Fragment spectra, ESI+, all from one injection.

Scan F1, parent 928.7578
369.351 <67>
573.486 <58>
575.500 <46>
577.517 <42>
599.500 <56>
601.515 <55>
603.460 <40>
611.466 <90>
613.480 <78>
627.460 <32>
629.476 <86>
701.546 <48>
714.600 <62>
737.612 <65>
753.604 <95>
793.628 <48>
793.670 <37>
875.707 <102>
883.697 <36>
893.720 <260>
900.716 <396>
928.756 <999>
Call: Best ion formula, uncertain: C57H102NO8+. This scan alone may not settle the call. Eluted at 8.4 min.
Fragment ions: 369.351 = C27H45+ | 573.486 = C37H65O4+ | 575.500 = C37H67O4+ | 577.517 = C37H69O4+ | 599.500 = C39H67O4+ | 601.515 = C39H69O4+ | 603.460 = C37H63O6+ | 611.466 = C39H63O5+ | 613.480 = C39H65O5+ | 627.460 = C39H63O6+ | 629.476 = C39H65O6+ | 714.600 = C45H80NO5+ | 737.612 = C48H81O5+ | 753.604 = C48H81O6+ | 793.670 = C52H89O5+ | 875.707 = C57H95O6+ (2 H2O + NH3 lost) | 883.697 = C55H95O8+ (C2H7N lost) | 893.720 = C57H97O7+ (H2O + NH3 lost) | 928.756 = precursor

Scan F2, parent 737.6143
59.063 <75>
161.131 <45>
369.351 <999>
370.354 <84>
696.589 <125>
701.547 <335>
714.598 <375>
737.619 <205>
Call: Best ion formula, uncertain: C47H81N2O4+. This ion alone may not settle the call. Eluted at 8.4 min.
Fragment ions: 161.131 = C12H17+ | 369.351 = C27H45+ | 696.589 = C45H78NO4+ (C2H3N lost) | 737.619 = precursor

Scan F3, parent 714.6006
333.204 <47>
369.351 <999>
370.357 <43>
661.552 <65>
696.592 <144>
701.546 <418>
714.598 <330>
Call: Best ion formula, uncertain: C45H80NO5+. Eluted at 8.4 min.
Fragment ions: 333.204 = C20H29O4+ | 369.351 = C27H45+ | 661.552 = C45H73O3+ (2 H2O + NH3 lost) | 696.592 = C45H78NO4+ (H2O lost) | 714.598 = precursor

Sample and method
Organism or sample type: Homo sapiens
Material: plasma
Title: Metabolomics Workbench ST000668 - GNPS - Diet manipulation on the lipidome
